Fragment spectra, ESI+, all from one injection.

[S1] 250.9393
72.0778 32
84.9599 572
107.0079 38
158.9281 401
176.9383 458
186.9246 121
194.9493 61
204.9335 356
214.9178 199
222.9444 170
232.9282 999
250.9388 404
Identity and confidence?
Reads as inorganic or metal-containing ion. Elutes at 13 s.

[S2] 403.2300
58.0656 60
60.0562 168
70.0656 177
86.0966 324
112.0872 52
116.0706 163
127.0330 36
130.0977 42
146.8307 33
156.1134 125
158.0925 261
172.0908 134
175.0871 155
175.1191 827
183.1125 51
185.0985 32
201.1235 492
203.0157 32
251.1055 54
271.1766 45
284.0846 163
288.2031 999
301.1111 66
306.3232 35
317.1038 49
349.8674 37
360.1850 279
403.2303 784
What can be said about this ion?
Tentatively Asp-Ile-Arg, CCC(C)C(NC(=O)C(N)CC(=O)O)C(=O)NC(CCCN=C(N)N)C(=O)O or a related isomer (C16H30N6O6, [M+H]+). Class: Polypeptides. Elutes at 24 s.
Structure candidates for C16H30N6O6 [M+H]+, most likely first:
aspartylleucylarginine, CC(C)CC(NC(=O)C(N)CC(=O)O)C(=O)NC(CCCN=C(N)N)C(=O)O (0.18)
Asp-Ile-Arg, CCC(C)C(NC(=O)C(N)CC(=O)O)C(=O)NC(CCCN=C(N)N)C(=O)O (0.08)
not listed (0.74)
Peak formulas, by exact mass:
58.0656 C3H8N+
70.0656 C4H8N+
86.0966 C5H12N+
112.0872 C5H10N3+
116.0706 C5H10NO2+
130.0977 C5H12N3O+
156.1134 C7H14N3O+
158.0925 C6H12N3O2+
175.0871 C10H11N2O+
175.1191 C6H15N4O2+
183.1125 C9H15N2O2+
201.1235 C9H17N2O3+
271.1766 C12H23N4O3+
288.2031 C12H26N5O3+
403.2303 C16H31N6O6+ (precursor)

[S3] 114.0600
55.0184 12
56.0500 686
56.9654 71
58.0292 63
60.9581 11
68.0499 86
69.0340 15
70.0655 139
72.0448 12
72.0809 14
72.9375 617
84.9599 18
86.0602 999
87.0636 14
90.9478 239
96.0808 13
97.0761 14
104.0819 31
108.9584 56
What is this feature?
Not annotated. Elutes at 26 s.

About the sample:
Source: Mus musculus
Acquired on: Q Exactive
Preparation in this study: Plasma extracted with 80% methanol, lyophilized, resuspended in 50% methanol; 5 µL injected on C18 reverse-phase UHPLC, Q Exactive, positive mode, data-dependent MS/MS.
Run details: setting: normal light:dark cycle; treatment: vehicle (borate-buffered saline); material: blood plasma; latitude and longitude as deposited: 40.10 N, 107.25 W; social defeat: no (home cage control); method: C18 reverse phase, positive mode, Q Exactive; time: day 64; strain: C57BL/6N
Dataset: ONR Primary - plasma
Tags: GNPS, sleep, metabolomics
MassIVE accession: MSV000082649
